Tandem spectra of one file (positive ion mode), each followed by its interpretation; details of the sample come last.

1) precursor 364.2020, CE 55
84.0814|145 (C5H10N+);98.0970|142 (C6H12N+);178.0779|334 (C14H10+•);179.0857|999 (C14H11+);180.0891|68
Result: Best ion formula, uncertain: C22H26N3O2+. It comes off at 6.5 min.

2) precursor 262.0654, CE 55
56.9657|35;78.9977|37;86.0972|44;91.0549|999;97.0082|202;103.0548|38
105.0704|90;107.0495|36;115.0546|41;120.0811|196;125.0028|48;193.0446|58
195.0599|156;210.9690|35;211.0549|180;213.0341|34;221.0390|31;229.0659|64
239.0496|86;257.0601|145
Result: Small ions: 120.0811 C8H10N+, 105.0704 C8H9+, 91.0549 C7H7+. No formula scored well. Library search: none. It comes off at 6.5 min.

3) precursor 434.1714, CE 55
138.1028|56 (C7H12N3+);178.0779|517 (C14H10+•);179.0858|999 (C14H11+);180.0891|68;184.1083|150 (C8H14N3O2+);212.1031|53 (C9H14N3O3+)
Result: Best ion formula, uncertain: C24H24N3O5+. It comes off at 6.5 min.

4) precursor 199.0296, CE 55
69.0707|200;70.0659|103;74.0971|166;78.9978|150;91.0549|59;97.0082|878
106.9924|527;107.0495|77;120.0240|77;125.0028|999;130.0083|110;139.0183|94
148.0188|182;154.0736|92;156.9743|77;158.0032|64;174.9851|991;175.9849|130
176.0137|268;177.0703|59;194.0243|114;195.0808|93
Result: No formula scored well. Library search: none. It comes off at 6.4 min.

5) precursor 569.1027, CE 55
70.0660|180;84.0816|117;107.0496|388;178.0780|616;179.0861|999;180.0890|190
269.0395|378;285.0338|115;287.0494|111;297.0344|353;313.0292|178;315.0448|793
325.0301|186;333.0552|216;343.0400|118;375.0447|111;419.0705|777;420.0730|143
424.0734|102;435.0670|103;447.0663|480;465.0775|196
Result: Small ions: 107.0496 C7H7O+, 84.0816 C5H10N+. No formula scored well. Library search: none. It comes off at 6.5 min.

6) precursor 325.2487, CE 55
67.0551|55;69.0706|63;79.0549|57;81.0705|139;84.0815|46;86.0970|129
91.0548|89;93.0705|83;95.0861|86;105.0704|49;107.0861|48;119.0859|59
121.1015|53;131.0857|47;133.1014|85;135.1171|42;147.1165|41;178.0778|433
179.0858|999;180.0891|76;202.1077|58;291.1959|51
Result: Best ion formula, uncertain: C18H33N2O3+. This spectrum alone may not be enough to confirm it. Some main peaks are unassigned, so the spectrum may be mixed. The spectrum may be mixed. It comes off at 6.5 min.

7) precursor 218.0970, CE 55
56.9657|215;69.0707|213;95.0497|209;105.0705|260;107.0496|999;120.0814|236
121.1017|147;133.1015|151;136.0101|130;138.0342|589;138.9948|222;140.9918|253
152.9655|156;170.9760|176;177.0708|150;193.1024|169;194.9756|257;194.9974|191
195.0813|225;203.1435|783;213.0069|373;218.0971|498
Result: Small ions: 95.0497 C6H7O+, 69.0707 C5H9+. No formula scored well. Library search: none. It comes off at 6.4 min.

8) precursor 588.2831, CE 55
70.0658|109 (C4H8N+);83.0611|44 (C4H7N2+);84.0815|42 (C5H10N+);86.0970|33;93.0454|63 (C5H5N2+);95.0611|44 (C5H7N2+)
101.1261|30;110.0717|722 (C5H8N3+);178.0780|356 (C14H10+•);178.1345|32;179.0858|999 (C14H11+);180.0895|74
205.0822|96 (C7H13N2O5+);304.8811|51
Result: Best ion formula, uncertain: C32H38N5O6+. It comes off at 6.5 min.

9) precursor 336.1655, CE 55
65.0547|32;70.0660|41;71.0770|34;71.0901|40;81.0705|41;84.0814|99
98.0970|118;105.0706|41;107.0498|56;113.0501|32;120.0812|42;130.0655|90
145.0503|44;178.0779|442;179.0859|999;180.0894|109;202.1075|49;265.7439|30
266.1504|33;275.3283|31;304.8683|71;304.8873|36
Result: Small ions: 130.0655 C9H8N+, 107.0498 C7H7O+, 98.0970 C6H12N+, 84.0814 C5H10N+. No formula scored well. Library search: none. It comes off at 6.4 min.

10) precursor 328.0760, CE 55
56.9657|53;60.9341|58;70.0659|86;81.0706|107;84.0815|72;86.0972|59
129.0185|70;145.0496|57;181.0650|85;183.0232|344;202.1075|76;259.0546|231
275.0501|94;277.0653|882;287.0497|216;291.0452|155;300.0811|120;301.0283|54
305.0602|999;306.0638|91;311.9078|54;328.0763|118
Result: Small ions: 86.0972 C5H12N+, 84.0815 C5H10N+, 81.0706 C6H9+, 70.0659 C4H8N+. No formula scored well. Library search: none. It comes off at 6.5 min.

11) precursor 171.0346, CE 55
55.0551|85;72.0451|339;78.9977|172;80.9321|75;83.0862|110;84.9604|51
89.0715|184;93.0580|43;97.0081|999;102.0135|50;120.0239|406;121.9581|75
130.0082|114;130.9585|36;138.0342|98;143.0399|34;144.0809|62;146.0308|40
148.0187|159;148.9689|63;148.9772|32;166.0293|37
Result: No formula scored well. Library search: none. It comes off at 6.5 min.

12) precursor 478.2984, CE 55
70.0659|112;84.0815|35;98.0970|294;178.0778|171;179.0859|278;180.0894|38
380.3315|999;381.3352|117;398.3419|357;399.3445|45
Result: Best ion formula, uncertain: C27H44NO4S+. It comes off at 6.4 min.

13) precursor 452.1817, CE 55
70.0659|119 (C4H8N+);149.0712|39;178.0779|511 (C14H10+•);179.0858|999 (C14H11+);180.0890|61;184.1084|64 (C8H14N3O2+)
Result: Best ion formula, uncertain: C24H26N3O6+. It comes off at 6.5 min.

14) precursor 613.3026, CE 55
70.0659|573 (C4H8N+);84.0815|136 (C5H10N+);120.0812|186 (C8H10N+);130.0866|66 (C6H12NO2+);178.0779|300 (C14H10+•);179.0858|999 (C14H11+)
180.0891|68;203.0612|31;203.0727|33;304.8701|48
Result: Best ion formula, uncertain: C35H41N4O6+. It comes off at 6.5 min.

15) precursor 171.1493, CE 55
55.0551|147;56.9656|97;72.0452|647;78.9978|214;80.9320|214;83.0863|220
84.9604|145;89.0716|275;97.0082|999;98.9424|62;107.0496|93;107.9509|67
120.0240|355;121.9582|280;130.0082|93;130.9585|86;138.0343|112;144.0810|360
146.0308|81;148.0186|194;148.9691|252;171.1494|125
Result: Best ion formula, uncertain: C9H19N2O+. Some main peaks are unassigned, so the spectrum may be mixed. The spectrum may be mixed. It comes off at 6.5 min.

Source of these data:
Species: Bacteroides fragilis
Acquired on: Thermo Q-Exactive HF
Study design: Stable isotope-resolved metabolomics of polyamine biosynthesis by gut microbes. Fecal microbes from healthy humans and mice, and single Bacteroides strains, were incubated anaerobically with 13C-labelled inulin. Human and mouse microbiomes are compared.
Sample: treatment: 13C-labelled inulin tracer; time: 24 h; strain: ATCC 25285; material: microbial cells; method: Fmoc-derivatization-LC-HRMS
Study: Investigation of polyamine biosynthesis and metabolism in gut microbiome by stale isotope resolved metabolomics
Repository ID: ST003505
